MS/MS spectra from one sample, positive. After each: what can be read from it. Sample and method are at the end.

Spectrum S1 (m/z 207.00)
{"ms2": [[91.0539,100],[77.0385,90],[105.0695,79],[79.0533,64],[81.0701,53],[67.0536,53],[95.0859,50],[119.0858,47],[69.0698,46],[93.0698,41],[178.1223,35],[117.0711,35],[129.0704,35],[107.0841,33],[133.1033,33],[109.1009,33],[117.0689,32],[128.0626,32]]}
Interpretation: No confident formula. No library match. It comes off at 801 s.

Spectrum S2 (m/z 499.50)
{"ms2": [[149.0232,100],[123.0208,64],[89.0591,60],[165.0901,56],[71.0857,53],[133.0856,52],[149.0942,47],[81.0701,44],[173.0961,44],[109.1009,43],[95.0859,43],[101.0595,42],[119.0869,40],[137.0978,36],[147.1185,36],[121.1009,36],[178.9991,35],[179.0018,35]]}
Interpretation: Low-mass fragments fit 121.1009 C9H13+, 109.1009 C8H13+, 101.0595 C5H9O2+, 95.0859 C7H11+, 81.0701 C6H9+, 71.0857 C5H11+. No confident formula. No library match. It comes off at 801 s.

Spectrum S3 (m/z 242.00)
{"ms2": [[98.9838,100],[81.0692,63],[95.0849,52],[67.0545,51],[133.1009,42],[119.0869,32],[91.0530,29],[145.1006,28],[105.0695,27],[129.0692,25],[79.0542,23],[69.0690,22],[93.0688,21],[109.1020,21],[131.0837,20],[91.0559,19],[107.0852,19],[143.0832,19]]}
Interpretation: No confident formula. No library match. It comes off at 801 s.

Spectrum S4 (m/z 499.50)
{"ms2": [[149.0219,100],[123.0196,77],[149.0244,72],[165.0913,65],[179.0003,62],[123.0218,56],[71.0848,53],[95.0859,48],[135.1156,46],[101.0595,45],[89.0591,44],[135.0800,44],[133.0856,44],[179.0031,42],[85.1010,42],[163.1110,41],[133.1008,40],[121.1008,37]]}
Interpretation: Low-mass fragments fit 165.0913 C10H13O2+, 121.1008 C9H13+, 101.0595 C5H9O2+, 95.0859 C7H11+, 85.1010 C6H13+. No confident formula. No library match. It comes off at 802 s.

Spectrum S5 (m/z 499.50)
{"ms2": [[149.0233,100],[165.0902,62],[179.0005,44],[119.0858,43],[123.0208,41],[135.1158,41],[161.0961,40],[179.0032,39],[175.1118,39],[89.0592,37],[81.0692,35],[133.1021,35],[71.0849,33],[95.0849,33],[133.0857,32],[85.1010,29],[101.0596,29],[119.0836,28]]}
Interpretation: Low-mass fragments fit 119.0858 C9H11+, 101.0596 C5H9O2+, 85.1010 C6H13+. No confident formula. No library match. It comes off at 802 s.

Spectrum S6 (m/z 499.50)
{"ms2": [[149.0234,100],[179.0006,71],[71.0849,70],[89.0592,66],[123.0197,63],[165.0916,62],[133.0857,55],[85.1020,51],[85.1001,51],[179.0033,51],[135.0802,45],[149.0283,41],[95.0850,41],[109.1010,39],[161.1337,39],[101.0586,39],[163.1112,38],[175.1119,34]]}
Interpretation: Low-mass fragments fit 165.0916 C10H13O2+, 135.0802 C9H11O+, 109.1010 C8H13+. No confident formula. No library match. It comes off at 801 s.

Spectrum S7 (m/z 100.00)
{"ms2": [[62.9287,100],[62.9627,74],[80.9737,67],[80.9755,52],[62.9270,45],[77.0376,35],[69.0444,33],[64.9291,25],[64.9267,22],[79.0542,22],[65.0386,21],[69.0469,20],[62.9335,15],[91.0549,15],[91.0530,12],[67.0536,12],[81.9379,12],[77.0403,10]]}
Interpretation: No confident formula. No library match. It comes off at 801 s.

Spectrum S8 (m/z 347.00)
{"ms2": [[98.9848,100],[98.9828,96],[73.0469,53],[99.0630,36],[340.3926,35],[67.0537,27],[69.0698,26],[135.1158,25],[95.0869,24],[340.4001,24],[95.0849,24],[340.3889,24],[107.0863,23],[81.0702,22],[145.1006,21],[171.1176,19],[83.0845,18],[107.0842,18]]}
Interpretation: Low-mass fragments fit 81.0702 C6H9+, 69.0698 C5H9+. No confident formula. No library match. It comes off at 802 s.

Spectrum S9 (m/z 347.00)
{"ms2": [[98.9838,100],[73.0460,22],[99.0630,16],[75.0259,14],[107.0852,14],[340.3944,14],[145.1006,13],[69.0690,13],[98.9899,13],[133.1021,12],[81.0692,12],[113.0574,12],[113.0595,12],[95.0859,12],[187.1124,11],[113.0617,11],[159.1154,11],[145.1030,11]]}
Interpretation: Low-mass fragments fit 113.0595 C6H9O2+, 107.0852 C8H11+, 95.0859 C7H11+. No confident formula. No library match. It comes off at 802 s.

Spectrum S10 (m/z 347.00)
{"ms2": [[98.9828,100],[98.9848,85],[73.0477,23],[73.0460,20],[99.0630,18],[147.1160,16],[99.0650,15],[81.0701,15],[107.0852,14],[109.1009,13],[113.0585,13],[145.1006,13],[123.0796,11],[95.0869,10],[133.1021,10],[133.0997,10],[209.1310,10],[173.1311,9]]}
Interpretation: Low-mass fragments fit 109.1009 C8H13+, 107.0852 C8H11+, 81.0701 C6H9+. No confident formula. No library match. It comes off at 801 s.

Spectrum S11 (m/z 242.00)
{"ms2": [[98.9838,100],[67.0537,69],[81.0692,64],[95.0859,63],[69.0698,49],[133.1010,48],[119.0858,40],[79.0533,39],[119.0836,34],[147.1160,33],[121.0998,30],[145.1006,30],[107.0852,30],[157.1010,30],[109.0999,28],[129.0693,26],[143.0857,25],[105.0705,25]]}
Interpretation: No confident formula. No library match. It comes off at 802 s.

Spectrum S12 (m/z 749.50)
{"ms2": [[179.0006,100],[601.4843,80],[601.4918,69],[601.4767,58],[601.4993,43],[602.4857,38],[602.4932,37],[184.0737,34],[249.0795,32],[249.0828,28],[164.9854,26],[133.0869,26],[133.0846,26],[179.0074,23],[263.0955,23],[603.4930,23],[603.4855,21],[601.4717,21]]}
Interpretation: No confident formula. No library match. It comes off at 800 s.

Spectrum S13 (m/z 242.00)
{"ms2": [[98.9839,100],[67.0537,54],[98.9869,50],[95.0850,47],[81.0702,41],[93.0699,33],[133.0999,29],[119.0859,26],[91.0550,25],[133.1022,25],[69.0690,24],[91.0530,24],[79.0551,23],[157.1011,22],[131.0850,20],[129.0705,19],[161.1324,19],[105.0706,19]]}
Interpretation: No confident formula. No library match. It comes off at 800 s.

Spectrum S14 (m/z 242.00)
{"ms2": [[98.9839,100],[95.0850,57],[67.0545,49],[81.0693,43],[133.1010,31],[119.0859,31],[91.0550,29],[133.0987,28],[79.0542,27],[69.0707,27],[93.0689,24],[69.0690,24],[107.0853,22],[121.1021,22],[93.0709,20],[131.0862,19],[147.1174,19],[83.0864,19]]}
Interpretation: No confident formula. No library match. It comes off at 801 s.

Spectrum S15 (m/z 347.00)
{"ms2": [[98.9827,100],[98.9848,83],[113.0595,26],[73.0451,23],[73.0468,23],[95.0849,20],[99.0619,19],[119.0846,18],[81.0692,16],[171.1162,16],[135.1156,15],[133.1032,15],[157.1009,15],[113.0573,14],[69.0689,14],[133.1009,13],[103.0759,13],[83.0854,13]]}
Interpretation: Low-mass fragments fit 113.0595 C6H9O2+, 83.0854 C6H11+. No confident formula. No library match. It comes off at 800 s.

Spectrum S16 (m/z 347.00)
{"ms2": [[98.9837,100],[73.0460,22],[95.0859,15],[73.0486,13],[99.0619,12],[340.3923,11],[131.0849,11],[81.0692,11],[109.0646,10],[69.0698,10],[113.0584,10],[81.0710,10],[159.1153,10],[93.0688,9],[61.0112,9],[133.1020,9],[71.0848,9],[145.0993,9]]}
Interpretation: Low-mass fragments fit 109.0646 C7H9O+, 95.0859 C7H11+, 69.0698 C5H9+. No confident formula. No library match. It comes off at 802 s.

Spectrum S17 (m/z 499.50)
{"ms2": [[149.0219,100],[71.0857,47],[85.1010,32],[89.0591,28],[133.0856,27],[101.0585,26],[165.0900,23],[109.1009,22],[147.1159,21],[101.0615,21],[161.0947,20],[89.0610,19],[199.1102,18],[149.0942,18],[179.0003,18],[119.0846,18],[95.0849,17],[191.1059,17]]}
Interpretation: Low-mass fragments fit 109.1009 C8H13+, 85.1010 C6H13+, 71.0857 C5H11+. No confident formula. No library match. It comes off at 800 s.

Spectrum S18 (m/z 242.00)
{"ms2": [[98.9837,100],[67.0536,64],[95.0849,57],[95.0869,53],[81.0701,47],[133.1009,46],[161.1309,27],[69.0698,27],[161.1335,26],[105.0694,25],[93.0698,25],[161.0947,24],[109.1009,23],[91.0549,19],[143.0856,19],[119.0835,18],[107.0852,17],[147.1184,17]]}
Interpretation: No confident formula. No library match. It comes off at 800 s.

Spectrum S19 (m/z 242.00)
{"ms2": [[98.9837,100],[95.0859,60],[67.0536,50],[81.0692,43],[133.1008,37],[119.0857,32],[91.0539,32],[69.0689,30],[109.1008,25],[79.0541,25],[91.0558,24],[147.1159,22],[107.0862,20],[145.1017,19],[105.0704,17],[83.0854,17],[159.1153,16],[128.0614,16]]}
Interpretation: No confident formula. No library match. It comes off at 802 s.

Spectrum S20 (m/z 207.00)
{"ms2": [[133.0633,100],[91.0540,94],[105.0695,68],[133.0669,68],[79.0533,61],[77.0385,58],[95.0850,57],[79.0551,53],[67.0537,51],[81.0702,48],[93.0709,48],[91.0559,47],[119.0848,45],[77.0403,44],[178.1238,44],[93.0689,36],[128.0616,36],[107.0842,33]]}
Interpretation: No confident formula. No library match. It comes off at 803 s.

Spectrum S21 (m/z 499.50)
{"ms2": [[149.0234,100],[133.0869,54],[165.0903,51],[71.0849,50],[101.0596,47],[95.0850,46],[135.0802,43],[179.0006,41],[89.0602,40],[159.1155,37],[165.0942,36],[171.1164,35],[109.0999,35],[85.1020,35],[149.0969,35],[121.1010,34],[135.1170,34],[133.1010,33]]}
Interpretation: Low-mass fragments fit 135.1170 C10H15+, 135.0802 C9H11O+, 121.1010 C9H13+, 101.0596 C5H9O2+, 89.0602 C4H9O2+. No confident formula. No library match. It comes off at 800 s.

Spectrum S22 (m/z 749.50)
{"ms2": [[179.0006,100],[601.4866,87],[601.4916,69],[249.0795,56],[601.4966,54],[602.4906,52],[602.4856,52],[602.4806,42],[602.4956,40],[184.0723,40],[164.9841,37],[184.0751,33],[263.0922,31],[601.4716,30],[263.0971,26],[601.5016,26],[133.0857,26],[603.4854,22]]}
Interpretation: No confident formula. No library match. It comes off at 801 s.

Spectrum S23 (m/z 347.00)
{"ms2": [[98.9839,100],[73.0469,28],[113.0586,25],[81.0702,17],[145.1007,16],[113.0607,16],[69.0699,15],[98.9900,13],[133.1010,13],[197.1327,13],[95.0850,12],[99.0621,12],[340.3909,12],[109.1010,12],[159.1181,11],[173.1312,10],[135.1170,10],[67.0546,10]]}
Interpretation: Low-mass fragments fit 135.1170 C10H15+, 109.1010 C8H13+, 81.0702 C6H9+, 69.0699 C5H9+, 67.0546 C5H7+. No confident formula. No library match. It comes off at 800 s.

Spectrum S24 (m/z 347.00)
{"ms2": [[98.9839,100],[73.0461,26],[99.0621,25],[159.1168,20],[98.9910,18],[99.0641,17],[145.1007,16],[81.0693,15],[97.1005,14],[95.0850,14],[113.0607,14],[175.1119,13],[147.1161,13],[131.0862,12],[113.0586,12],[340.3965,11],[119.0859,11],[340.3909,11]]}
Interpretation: Low-mass fragments fit 119.0859 C9H11+. No confident formula. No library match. It comes off at 801 s.

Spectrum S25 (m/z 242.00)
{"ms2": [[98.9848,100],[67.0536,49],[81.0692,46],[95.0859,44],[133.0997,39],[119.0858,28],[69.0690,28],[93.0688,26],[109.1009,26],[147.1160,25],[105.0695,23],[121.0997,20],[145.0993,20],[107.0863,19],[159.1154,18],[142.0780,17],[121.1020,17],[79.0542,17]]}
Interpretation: No confident formula. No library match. It comes off at 801 s.

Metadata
Study organism: Water
Preparation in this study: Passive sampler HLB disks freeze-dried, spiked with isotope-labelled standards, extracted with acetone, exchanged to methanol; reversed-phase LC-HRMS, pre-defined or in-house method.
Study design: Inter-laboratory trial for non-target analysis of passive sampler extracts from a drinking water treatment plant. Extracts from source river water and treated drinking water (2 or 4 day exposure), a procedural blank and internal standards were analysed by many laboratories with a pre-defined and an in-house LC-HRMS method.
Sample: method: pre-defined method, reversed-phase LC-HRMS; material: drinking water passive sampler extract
